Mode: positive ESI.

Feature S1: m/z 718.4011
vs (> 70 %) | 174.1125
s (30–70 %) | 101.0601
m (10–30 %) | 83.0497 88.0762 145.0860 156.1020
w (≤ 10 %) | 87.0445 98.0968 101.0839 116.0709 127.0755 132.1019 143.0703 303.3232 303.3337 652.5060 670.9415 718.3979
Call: Tentatively COC1C(O)CC(=O)OC(C)C(O)C=CC=CC(O)C(C)CC(CC=O)C1OC1OC(C)C(OC2CC(C)(O)C(O)C(C)O2)C(N(C)C)C1O or a related isomer (C35H59NO14, [M+H]+). Class: Organooxygen compounds. (p = 0.52). tR 4.4 min.
Peak formulas, by exact mass: 83.0497: C5H7O+; 88.0762: C4H10NO+; 98.0968: C6H12N+; 101.0601: C5H9O2+; 116.0709: C5H10NO2+; 127.0755: C7H11O2+; 132.1019: C6H14NO2+; 143.0703: C7H11O3+; 145.0860: C7H13O3+; 156.1020: C8H14NO2+; 174.1125: C8H16NO3+; 718.3979: C35H60NO14+ precursor
Possible structures for C35H59NO14 [M+H]+ (probability): COC1C(O)CC(=O)OC(C)C(O)C=CC=CC(O)C(C)CC(CC=O)C1OC1OC(C)C(OC2CC(C)(O)C(O)C(C)O2)C(N(C)C)C1O (0.35); other (0.65)

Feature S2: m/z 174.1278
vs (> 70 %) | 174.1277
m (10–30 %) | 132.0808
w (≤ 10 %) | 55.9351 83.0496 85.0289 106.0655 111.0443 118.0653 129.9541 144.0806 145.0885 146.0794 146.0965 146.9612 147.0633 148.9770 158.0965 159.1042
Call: Likely 2,2,4-Trimethyl-1,2-dihydroquinoline, CC1=CC(C)(C)Nc2ccccc21 (C12H15N, [M+H]+). Class: Quinolines and derivatives. (p = 0.87). tR 4.4 min.
Peak formulas, by exact mass: 106.0655: C7H8N+ (C5H8 lost); 118.0653: C8H8N+ (C4H8 lost); 132.0808: C9H10N+ (C3H6 lost); 144.0806: C10H10N+ (C2H6 lost); 145.0885: C10H11N+•; 146.0965: C10H12N+ (C2H4 lost); 158.0965: C11H12N+ (CH4 lost); 159.1042: C11H13N+•; 174.1277: C12H16N+ precursor
Possible structures for C12H15N [M+H]+ (probability): 2,2,4-Trimethyl-1,2-dihydroquinoline, CC1=CC(C)(C)Nc2ccccc21 (0.87); other (0.13)

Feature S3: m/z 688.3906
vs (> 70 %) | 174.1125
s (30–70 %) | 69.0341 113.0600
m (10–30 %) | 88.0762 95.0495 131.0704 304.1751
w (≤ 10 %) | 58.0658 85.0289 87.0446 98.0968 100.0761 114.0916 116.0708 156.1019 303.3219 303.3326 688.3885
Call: Ion C34H58NO13+, likely [M+H]+ of C34H57NO13; structure open. Class: Organooxygen compounds. (p = 0.73). tR 4.4 min.
Peak formulas, by exact mass: 58.0658: C3H8N+; 69.0341: C4H5O+; 85.0289: C4H5O2+; 87.0446: C4H7O2+; 88.0762: C4H10NO+; 95.0495: C6H7O+; 98.0968: C6H12N+; 100.0761: C5H10NO+; 113.0600: C6H9O2+; 114.0916: C6H12NO+; 116.0708: C5H10NO2+; 131.0704: C6H11O3+; 156.1019: C8H14NO2+; 174.1125: C8H16NO3+; 304.1751: C14H26NO6+; 688.3885: C34H58NO13+ precursor

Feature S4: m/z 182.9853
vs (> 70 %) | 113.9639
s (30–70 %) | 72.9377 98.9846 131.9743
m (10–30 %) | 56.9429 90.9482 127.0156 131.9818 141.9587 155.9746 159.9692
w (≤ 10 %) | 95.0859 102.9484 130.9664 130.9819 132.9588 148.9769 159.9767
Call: Reads as inorganic or metal-containing ion. (p = 0.80). tR 4.4 min.

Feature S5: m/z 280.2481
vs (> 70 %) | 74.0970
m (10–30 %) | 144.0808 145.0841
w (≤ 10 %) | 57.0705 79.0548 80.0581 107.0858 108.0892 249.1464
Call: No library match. No formula scored well. By mass alone: 79.0548 C6H7+, 74.0970 C4H12N+. tR 4.4 min.

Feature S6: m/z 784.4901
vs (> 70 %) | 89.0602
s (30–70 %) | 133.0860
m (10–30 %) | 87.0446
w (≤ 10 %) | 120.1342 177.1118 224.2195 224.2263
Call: Likely HO-PEG17-OH, OCCOCCOCCOCCOCCOCCOCCOCCOCCOCCOCCOCCOCCOCCOCCOCCOCCO (C34H70O18, [M+NH4]+). Class: Organooxygen compounds. (p = 0.84). tR 4.4 min.
Peak formulas, by exact mass: 87.0446: C4H7O2+; 89.0602: C4H9O2+ from *CCOCCO; 133.0860: C6H13O3+ from *CCOCCOCCO; 177.1118: C8H17O4+ from *CCOCCOCCOCCO
Possible structures for C34H70O18 [M+NH4]+ (probability): HO-PEG17-OH, OCCOCCOCCOCCOCCOCCOCCOCCOCCOCCOCCOCCOCCOCCOCCOCCOCCO (0.84); other (0.16)

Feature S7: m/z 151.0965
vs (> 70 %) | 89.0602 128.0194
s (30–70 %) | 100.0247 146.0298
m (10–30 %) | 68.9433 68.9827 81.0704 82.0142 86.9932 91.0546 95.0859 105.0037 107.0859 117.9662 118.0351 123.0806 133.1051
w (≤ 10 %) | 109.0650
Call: Likely Triethylene glycol, OCCOCCOCCO (C6H14O4, [M+H]+). Some main peaks are unassigned, so the spectrum may be mixed. tR 4.5 min.

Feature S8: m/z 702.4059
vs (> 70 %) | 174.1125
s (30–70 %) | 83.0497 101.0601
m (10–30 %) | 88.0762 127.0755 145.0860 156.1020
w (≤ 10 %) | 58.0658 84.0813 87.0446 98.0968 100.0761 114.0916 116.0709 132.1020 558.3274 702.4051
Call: Likely Turimycin, COC1C(O)CC(=O)OC(C)CC=CC=CC(O)C(C)CC(CC=O)C1OC1OC(C)C(OC2CC(C)(O)C(O)C(C)O2)C(N(C)C)C1O (C35H59NO13, [M+H]+). Class: Organooxygen compounds. (p = 0.78). tR 4.5 min.
Peak formulas, by exact mass: 83.0497: C5H7O+; 88.0762: C4H10NO+; 98.0968: C6H12N+; 101.0601: C5H9O2+; 116.0709: C5H10NO2+; 127.0755: C7H11O2+; 132.1020: C6H14NO2+; 145.0860: C7H13O3+ from *C1CC(C)(O)C(O)C(C)O1; 156.1020: C8H14NO2+; 174.1125: C8H16NO3+; 558.3274: C28H48NO10+; 702.4051: C35H60NO13+ precursor
Possible structures for C35H59NO13 [M+H]+ (probability): Turimycin, COC1C(O)CC(=O)OC(C)CC=CC=CC(O)C(C)CC(CC=O)C1OC1OC(C)C(OC2CC(C)(O)C(O)C(C)O2)C(N(C)C)C1O (0.78); other (0.22)

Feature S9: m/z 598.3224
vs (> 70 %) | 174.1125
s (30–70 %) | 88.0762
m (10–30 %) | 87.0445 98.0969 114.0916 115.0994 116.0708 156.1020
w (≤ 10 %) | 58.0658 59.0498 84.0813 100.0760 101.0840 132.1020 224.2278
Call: Tentatively COC1C(OC(C)=O)CC(=O)OC(C)CC=CC=CC(=O)C(C)CC(CC=O)C1OC1OC(C)C(O)C(N(C)C)C1O or a related isomer (C30H47NO11, [M+H]+). Class: Organooxygen compounds. (p = 0.52). tR 4.5 min.
Peak formulas, by exact mass: 58.0658: C3H8N+; 59.0498: C3H7O+; 84.0813: C5H10N+; 87.0445: C4H7O2+; 88.0762: C4H10NO+; 98.0969: C6H12N+; 100.0760: C5H10NO+; 114.0916: C6H12NO+; 116.0708: C5H10NO2+; 132.1020: C6H14NO2+; 156.1020: C8H14NO2+; 174.1125: C8H16NO3+
Possible structures for C30H47NO11 [M+H]+ (probability): COC1C(OC(C)=O)CC(=O)OC(C)CC=CC=CC(=O)C(C)CC(CC=O)C1OC1OC(C)C(O)C(N(C)C)C1O (0.41); other (0.59)

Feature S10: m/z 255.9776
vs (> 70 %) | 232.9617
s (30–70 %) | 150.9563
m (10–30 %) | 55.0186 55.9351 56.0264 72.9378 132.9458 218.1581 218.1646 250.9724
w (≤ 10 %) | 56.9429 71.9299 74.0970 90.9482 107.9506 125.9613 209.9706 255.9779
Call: Reads as inorganic or metal-containing ion. (p = 0.80). tR 4.5 min.

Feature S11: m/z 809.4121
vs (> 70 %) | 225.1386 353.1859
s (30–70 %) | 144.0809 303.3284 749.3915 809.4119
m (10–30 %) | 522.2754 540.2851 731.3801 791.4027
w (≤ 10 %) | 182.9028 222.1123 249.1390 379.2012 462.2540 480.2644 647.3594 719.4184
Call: Tentatively C=CC1(O)CC2CN(CCc3c([nH]c4ccccc34)C(C(=O)OC)(c3cc4c(cc3OC)N(C)C3C(O)(C(=O)OC)C(OC(C)=O)C5(CC)C=CCN6CCC43C65)C2)C1 or a related isomer (C46H56N4O9, [M+H]+). (p = 0.52). tR 4.5 min.
Peak formulas, by exact mass: 144.0809: C10H10N+; 222.1123: C12H16NO3+; 225.1386: C15H17N2+; 249.1390: C17H17N2+; 353.1859: C21H25N2O3+; 379.2012: C23H27N2O3+; 462.2540: C31H32N3O+; 480.2644: C31H34N3O2+; 522.2754: C33H36N3O3+; 540.2851: C33H38N3O4+; 647.3594: C40H47N4O4+; 719.4184: C44H55N4O5+ (C2H2O4 lost); 731.3801: C44H51N4O6+ (C2H6O3 lost); 749.3915: C44H53N4O7+ (C2H4O2 lost); 791.4027: C46H55N4O8+ (H2O lost); 809.4119: C46H57N4O9+ precursor
Possible structures for C46H56N4O9 [M+H]+ (probability): Leurosine, CCC12CN3CCc4c([nH]c5ccccc45)C(C(=O)OC)(c4cc5c(cc4OC)N(C)C4C(O)(C(=O)OC)C(OC(C)=O)C6(CC)C=CCN7CCC54C76)CC(C3)C1O2 (0.19); C=CC1(O)CC2CN(CCc3c([nH]c4ccccc34)C(C(=O)OC)(c3cc4c(cc3OC)N(C)C3C(O)(C(=O)OC)C(OC(C)=O)C5(CC)C=CCN6CCC43C65)C2)C1 (0.05); CCC1(O)CC2CC(C(=O)OC)(c3cc4c(cc3OC)N(C)C3C(O)(C(=O)OC)C(OC(C)=O)C5(CC)C=CCN6CCC43C65)n3c4c(c5ccccc53)CCN(C1)C42 (0.04); Catharanthamine, CCC12CC3CN(CCc4c([nH]c5ccccc45)C(C(=O)OC)(c4cc5c(cc4OC)N(C)C4C(O)(C(=O)OC)C(OC(C)=O)C6(CC)C=CCN7CCC54C76)C3O1)C2 (0.03); other (0.69)

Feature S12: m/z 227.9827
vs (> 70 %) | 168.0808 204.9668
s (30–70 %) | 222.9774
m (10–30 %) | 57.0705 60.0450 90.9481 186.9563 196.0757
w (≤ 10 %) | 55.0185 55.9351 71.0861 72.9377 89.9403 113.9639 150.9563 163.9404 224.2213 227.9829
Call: Reads as inorganic or metal-containing ion. (p = 0.80). tR 4.5 min.

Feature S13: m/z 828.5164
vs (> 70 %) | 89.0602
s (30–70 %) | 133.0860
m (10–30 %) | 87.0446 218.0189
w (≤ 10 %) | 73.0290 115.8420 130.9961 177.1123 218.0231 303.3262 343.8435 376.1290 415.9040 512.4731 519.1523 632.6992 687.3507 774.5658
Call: Ion C36H78NO19+, likely [M+NH4]+ of C36H74O19; structure open. This scan alone may not settle the call. (p = 0.80). tR 4.6 min.
Peak formulas, by exact mass: 73.0290: C3H5O2+; 87.0446: C4H7O2+; 89.0602: C4H9O2+; 133.0860: C6H13O3+; 177.1123: C8H17O4+
Possible structures for C36H74O19 [M+NH4]+ (probability): OCCOCCOCCOCCOCCOCCOCCOCCOCCOCCOCCOCCOCCOCCOCCOCCOCCOCCO (0.34); other (0.66)

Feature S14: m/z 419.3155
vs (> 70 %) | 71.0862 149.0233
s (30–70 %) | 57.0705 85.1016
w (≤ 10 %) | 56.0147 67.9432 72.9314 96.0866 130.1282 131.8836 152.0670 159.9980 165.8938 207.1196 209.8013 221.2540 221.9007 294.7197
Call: Ion C26H43O4+, likely [M+H]+ of C26H42O4; structure open. Class: Benzene and substituted derivatives. (p = 0.96). tR 4.6 min.
Peak formulas, by exact mass: 57.0705: C4H9+; 71.0862: C5H11+; 85.1016: C6H13+; 149.0233: C8H5O3+
Possible structures for C26H42O4 [M+H]+ (probability): Diisononyl phthalate, CC(C)CCCCCCOC(=O)c1ccccc1C(=O)OCCCCCCC(C)C (0.30); Bis(3,5,5-trimethylhexyl) phthalate, CC(CCOC(=O)c1ccccc1C(=O)OCCC(C)CC(C)(C)C)CC(C)(C)C (0.05); bis(2,4-dimethylheptyl) benzene-1,2-dicarboxylate, CCCC(C)CC(C)COC(=O)c1ccccc1C(=O)OCC(C)CC(C)CCC (0.03); other (0.62)

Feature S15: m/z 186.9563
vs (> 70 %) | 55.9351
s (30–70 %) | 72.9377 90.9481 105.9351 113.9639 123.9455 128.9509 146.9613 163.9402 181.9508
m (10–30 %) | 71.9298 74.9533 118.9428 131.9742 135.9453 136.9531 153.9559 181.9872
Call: Reads as inorganic or metal-containing ion. (p = 0.80). tR 4.6 min.

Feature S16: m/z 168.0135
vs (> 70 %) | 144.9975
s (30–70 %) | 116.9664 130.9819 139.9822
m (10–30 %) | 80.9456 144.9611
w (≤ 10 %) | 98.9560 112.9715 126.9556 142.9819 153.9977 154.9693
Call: Reads as inorganic or metal-containing ion. (p = 0.80). tR 4.6 min.

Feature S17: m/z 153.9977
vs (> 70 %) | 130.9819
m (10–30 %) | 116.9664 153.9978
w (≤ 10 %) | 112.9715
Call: Reads as inorganic or metal-containing ion. (p = 0.80). tR 4.6 min.

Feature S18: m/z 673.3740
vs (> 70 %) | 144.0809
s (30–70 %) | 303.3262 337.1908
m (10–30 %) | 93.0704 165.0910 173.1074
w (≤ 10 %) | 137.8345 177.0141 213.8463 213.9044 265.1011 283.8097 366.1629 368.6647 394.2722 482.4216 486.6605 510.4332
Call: [2M+H]+ of C21H24N2O2; best candidate, uncertain: Catharanthine, CCC1=CC2CN3CCc4c([nH]c5ccccc45)C(C(=O)OC)(C2)C13. Another ion of the same compound would help confirm this. (p = 0.66). tR 4.6 min.
Peak formulas, by exact mass: 93.0704: C7H9+; 144.0809: C10H10N+; 165.0910: C10H13O2+; 173.1074: C11H13N2+; 265.1011: C21H13+; 337.1908: C21H25N2O2+

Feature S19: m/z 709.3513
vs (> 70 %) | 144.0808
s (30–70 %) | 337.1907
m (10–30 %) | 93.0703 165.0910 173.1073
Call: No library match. No formula scored well. By mass alone: 173.1073 C11H13N2+, 144.0808 C10H10N+, 93.0703 C7H9+. tR 4.6 min.

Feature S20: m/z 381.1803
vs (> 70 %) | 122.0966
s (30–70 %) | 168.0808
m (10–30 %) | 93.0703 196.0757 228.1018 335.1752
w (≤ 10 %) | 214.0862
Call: Ion C22H25N2O4+, likely [M+H]+ of C22H24N2O4; structure open. (p = 0.86). tR 4.6 min.
Peak formulas, by exact mass: 93.0703: C7H9+; 122.0966: C8H12N+; 168.0808: C12H10N+; 196.0757: C13H10NO+; 228.1018: C14H14NO2+; 335.1752: C21H23N2O2+ (CH2O2 lost)

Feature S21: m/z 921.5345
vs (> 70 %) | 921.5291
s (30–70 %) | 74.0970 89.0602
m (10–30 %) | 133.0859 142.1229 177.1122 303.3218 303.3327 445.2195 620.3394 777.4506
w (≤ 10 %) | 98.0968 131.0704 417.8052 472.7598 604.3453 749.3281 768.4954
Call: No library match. No formula scored well. By mass alone: 142.1229 C8H16NO+, 133.0859 C6H13O3+, 131.0704 C6H11O3+, 98.0968 C6H12N+, 89.0602 C4H9O2+. Often a marker: 133.0859 (polyethylene glycol unit), 89.0602 (polyethylene glycol unit); isomers are possible. tR 4.7 min.

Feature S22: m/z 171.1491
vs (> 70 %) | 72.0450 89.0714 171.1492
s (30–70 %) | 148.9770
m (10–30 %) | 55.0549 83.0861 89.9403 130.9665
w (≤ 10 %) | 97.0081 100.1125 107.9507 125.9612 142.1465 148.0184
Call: Ion C9H19N2O+, likely [M+H]+ of C9H18N2O; structure open. (p = 0.87). tR 4.7 min.
Peak formulas, by exact mass: 55.0549: C4H7+; 72.0450: C3H6NO+ (C6H13N lost); 83.0861: C6H11+ (C3H8N2O lost); 89.0714: C3H9N2O+ (C6H10 lost); 100.1125: C6H14N+ (C3H5NO lost); 171.1492: C9H19N2O+ precursor
Possible structures for C9H18N2O [M+H]+ (probability): 3-Cyclohexyl-1,1-dimethylurea, CN(C)C(=O)NC1CCCCC1 (0.49); other (0.51)

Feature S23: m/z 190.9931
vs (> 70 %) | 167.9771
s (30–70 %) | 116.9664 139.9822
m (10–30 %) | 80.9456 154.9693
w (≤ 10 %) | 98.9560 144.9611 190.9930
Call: Reads as inorganic or metal-containing ion. (p = 0.80). tR 4.7 min.

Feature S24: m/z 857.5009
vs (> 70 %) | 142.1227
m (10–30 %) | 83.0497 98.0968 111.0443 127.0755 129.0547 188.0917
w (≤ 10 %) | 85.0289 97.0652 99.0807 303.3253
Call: Best ion formula, uncertain: C43H73N2O15+. Class: Organooxygen compounds. (p = 0.74). tR 4.7 min.
Peak formulas, by exact mass: 83.0497: C5H7O+; 85.0289: C4H5O2+; 98.0968: C6H12N+; 111.0443: C6H7O2+; 127.0755: C7H11O2+; 129.0547: C6H9O3+; 142.1227: C8H16NO+; 188.0917: C8H14NO4+

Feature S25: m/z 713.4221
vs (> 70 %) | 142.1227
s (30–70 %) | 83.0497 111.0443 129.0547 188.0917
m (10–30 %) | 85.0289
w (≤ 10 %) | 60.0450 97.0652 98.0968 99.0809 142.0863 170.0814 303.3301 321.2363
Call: Best ion formula, uncertain: C36H61N2O12+. (p = 0.77). tR 4.7 min.
Peak formulas, by exact mass: 60.0450: C2H6NO+; 83.0497: C5H7O+; 85.0289: C4H5O2+; 98.0968: C6H12N+; 111.0443: C6H7O2+; 129.0547: C6H9O3+; 142.0863: C7H12NO2+; 142.1227: C8H16NO+; 170.0814: C8H12NO3+; 188.0917: C8H14NO4+

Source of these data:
Acquired on: Q Exactive HF
Preparation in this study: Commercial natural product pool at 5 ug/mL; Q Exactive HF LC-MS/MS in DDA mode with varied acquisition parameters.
Run details: material: commercial natural products pool; method: DDA, MS2 resolution 60K; dose: 5 ug/mL
Study: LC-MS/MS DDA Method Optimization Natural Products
Keywords: Natural compounds, Parameters, DDA
